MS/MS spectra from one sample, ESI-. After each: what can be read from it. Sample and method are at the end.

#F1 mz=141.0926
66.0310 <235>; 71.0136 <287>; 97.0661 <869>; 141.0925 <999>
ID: C8H13O2-; most likely C8H14O2 as [M-H]-. No structure assigned. Estimated probability 0.80.
Assigned peaks: 71.0136 C3H3O2- (C5H10 lost); 97.0661 C6H9O- (C2H4O lost); 141.0925 precursor

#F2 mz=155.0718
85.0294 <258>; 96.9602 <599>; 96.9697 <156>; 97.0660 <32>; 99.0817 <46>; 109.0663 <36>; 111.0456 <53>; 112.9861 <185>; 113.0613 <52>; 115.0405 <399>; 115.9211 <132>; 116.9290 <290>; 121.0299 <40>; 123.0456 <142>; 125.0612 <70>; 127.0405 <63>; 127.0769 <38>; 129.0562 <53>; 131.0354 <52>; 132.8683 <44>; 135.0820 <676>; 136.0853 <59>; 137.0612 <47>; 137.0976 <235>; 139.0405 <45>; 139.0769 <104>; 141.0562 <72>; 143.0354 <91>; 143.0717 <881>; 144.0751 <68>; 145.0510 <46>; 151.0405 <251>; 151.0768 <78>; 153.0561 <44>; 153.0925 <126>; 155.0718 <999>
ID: Tentative composition C8H11O3-.

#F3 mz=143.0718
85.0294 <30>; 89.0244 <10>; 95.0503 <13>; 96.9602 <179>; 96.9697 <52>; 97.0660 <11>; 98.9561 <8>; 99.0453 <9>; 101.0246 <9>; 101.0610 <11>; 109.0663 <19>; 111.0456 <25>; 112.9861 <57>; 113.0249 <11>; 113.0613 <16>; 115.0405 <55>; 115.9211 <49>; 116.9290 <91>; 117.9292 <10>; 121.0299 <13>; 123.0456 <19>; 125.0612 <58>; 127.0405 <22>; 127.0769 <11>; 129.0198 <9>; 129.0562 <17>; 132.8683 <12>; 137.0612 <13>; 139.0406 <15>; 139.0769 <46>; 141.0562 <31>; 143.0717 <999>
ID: Tentative composition C7H11O3-.

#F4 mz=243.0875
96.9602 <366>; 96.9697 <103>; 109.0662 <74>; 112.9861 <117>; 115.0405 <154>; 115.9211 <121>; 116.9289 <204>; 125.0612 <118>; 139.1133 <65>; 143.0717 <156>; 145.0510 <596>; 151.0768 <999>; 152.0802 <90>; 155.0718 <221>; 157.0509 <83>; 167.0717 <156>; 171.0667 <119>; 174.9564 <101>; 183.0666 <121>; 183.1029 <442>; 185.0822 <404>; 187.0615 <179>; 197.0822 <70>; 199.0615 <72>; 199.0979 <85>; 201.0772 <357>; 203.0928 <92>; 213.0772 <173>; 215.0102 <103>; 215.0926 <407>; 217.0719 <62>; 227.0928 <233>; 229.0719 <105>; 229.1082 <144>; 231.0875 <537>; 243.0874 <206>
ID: Tentative composition C11H15O6-. Estimated probability 0.89.
Assigned peaks: 109.0662 C7H9O-; 115.0405 C5H7O3-; 143.0717 C7H11O3-; 145.0510 C6H9O4- (C5H6O2 lost); 151.0768 C9H11O2- (C2H4O4 lost); 155.0718 C8H11O3- (C3H4O3 lost); 157.0509 C7H9O4- (C4H6O2 lost); 167.0717 C9H11O3- (C2H4O3 lost); 171.0667 C8H11O4- (C3H4O2 lost); 183.0666 C9H11O4- (C2H4O2 lost); 185.0822 C9H13O4- (C2H2O2 lost); 187.0615 C8H11O5- (C3H4O lost); 197.0822 C10H13O4- (CH2O2 lost); 199.0615 C9H11O5- (C2H4O lost); 199.0979 C10H15O4- (CO2 lost); 201.0772 C9H13O5- (C2H2O lost); 213.0772 C10H13O5- (CH2O lost); 215.0926 C10H15O5- (CO lost); 217.0719 C9H13O6- (C2H2 lost); 229.0719 C10H13O6- (CH2 lost); 243.0874 precursor

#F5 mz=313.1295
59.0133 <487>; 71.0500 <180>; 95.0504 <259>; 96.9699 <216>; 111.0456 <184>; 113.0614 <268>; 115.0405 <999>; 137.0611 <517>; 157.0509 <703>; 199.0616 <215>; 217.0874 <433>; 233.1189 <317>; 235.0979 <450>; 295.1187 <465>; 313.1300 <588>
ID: Tentative composition C15H21O7-. Estimated probability 0.77.
Assigned peaks: 59.0133 C2H3O2-; 71.0500 C4H7O-; 95.0504 C6H7O-; 111.0456 C6H7O2-; 113.0614 C6H9O2-; 115.0405 C5H7O3-; 137.0611 C8H9O2-; 157.0509 C7H9O4-; 199.0616 C9H11O5-; 217.0874 C13H13O3- (C2H8O4 lost); 233.1189 C14H17O3- (CH4O4 lost); 235.0979 C13H15O4- (C2H6O3 lost); 295.1187 C15H19O6- (H2O lost); 313.1300 precursor

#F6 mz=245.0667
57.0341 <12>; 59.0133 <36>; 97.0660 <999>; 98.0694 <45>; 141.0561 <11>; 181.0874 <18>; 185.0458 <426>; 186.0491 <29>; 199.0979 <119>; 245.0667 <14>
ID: Tentative composition C10H13O7-. Estimated probability 0.86.
Possible structures for C10H14O7 [M-H]- (probability): 8% C=C(C)C(=O)OOOC(=O)C(C)=CC(O)CO; 5% 3-(3-acetyloxy-3-oxopropyl)pentanedioic acid, CC(=O)OC(=O)CCC(CC(=O)O)CC(=O)O; 87% not listed
Assigned peaks: 97.0660 C6H9O-; 185.0458 C8H9O5- (C2H4O2 lost); 245.0667 precursor

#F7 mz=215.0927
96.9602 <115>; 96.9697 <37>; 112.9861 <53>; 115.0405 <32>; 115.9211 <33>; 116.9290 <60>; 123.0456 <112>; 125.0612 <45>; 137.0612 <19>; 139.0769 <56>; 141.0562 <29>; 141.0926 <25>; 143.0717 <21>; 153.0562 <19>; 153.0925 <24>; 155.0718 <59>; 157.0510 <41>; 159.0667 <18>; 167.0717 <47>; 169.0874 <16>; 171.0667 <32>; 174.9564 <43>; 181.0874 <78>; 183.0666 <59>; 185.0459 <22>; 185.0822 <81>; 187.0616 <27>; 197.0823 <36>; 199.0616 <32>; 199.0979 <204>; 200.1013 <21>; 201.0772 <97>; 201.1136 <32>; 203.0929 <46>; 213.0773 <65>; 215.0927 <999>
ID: Tentative composition C10H15O5-. Estimated probability 0.81.
Assigned peaks: 115.0405 C5H7O3-; 123.0456 C7H7O2- (C3H8O3 lost); 137.0612 C8H9O2- (C2H6O3 lost); 139.0769 C8H11O2- (C2H4O3 lost); 141.0562 C7H9O3- (C3H6O2 lost); 141.0926 C8H13O2- (C2H2O3 lost); 143.0717 C7H11O3- (C3H4O2 lost); 153.0562 C8H9O3- (C2H6O2 lost); 153.0925 C9H13O2- (CH2O3 lost); 155.0718 C8H11O3- (C2H4O2 lost); 157.0510 C7H9O4- (C3H6O lost); 159.0667 C7H11O4- (C3H4O lost); 167.0717 C9H11O3- (CH4O2 lost); 169.0874 C9H13O3- (CH2O2 lost); 171.0667 C8H11O4- (C2H4O lost); 183.0666 C9H11O4- (CH4O lost); 185.0459 C8H9O5- (C2H6 lost); 185.0822 C9H13O4- (CH2O lost); 187.0616 C8H11O5- (C2H4 lost); 197.0823 C10H13O4- (H2O lost); 199.0616 C9H11O5- (CH4 lost); 201.0772 C9H13O5- (CH2 lost); 215.0927 precursor

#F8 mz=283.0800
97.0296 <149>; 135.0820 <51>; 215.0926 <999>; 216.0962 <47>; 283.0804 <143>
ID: C11H16NaO7-; most likely C10H16O5 as [M-H+HCOONa]-. No structure assigned. Another ion of the same compound would help confirm this. Estimated probability 0.74.
Assigned peaks: 97.0296 C5H5O2-; 135.0820 C9H11O-; 215.0926 C10H15O5- (CHNaO2 lost); 283.0804 precursor

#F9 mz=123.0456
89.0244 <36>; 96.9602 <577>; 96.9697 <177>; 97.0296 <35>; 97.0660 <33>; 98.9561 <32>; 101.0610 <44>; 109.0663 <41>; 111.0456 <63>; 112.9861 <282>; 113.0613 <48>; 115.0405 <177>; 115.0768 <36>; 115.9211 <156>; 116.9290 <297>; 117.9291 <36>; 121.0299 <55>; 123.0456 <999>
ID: Ion formula C7H7O2-; adduct and structure open. This scan alone may not settle the call. Some main peaks are unassigned, so the spectrum may be mixed.

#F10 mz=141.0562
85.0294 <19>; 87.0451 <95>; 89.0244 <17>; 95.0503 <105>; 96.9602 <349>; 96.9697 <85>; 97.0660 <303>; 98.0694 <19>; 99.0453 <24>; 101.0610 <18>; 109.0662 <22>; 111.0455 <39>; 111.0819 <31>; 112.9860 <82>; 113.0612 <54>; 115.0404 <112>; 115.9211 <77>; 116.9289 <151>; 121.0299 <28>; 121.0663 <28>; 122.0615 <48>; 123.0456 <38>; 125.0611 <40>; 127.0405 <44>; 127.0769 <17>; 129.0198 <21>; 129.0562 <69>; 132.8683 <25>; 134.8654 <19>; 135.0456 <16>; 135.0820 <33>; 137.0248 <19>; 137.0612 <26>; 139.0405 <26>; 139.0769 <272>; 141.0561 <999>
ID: Tentative composition C7H9O3-.

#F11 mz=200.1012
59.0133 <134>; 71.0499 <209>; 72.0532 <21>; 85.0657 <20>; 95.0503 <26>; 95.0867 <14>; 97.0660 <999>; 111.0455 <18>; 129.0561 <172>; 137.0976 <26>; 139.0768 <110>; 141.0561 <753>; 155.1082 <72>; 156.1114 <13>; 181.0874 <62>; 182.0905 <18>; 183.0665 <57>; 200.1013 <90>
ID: C10H15O4-; most likely C10H16O4 as [M-H]-. No structure assigned. The selected precursor is its M+1 isotope peak. Estimated probability 0.89.

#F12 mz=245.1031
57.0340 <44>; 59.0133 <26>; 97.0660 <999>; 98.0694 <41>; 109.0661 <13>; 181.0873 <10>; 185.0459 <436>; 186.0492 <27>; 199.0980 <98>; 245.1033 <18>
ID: Tentative composition C11H17O6-. Estimated probability 0.61.
Assigned peaks: 57.0340 C3H5O-; 97.0660 C6H9O-; 185.0459 C8H9O5- (C3H8O lost); 199.0980 C10H15O4- (CH2O2 lost); 245.1033 precursor

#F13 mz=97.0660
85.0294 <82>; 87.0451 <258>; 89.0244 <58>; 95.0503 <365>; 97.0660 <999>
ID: C6H9O-; most likely C6H10O as [M-H]-. No structure assigned.

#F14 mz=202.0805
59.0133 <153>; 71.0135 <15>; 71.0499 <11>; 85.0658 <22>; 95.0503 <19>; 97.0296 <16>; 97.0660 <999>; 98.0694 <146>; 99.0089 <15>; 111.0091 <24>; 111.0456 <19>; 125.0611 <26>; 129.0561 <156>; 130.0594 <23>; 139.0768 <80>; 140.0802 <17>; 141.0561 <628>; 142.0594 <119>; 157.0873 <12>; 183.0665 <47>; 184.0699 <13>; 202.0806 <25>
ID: Tentative composition C9H13O5-. The selected precursor is its M+1 isotope peak. Estimated probability 0.89.

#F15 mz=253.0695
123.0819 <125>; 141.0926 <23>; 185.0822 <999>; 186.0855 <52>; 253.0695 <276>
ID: Tentative composition C10H14NaO6-. Another ion of the same compound would help confirm this. Estimated probability 0.81.
Assigned peaks: 123.0819 C8H11O-; 185.0822 C9H13O4- (CHNaO2 lost); 253.0695 precursor

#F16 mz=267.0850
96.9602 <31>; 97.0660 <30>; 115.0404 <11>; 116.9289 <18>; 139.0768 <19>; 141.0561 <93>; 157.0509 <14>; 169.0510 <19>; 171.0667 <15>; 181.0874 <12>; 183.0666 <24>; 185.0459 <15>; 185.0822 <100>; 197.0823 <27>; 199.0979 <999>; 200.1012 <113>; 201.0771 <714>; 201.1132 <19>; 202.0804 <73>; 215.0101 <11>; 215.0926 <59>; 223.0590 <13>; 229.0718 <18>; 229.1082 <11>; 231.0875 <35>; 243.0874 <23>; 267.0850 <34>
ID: C11H16NaO6-; most likely C10H16O4 as [M-H+HCOONa]-. No structure assigned. Another ion of the same compound would help confirm this. Estimated probability 0.82.
Assigned peaks: 141.0561 C7H9O3-; 185.0822 C9H13O4- (C2H3NaO2 lost); 199.0979 C10H15O4- (CHNaO2 lost); 201.0771 C9H13O5- (C2H3NaO lost); 215.0926 C10H15O5- (CHNaO lost); 267.0850 precursor
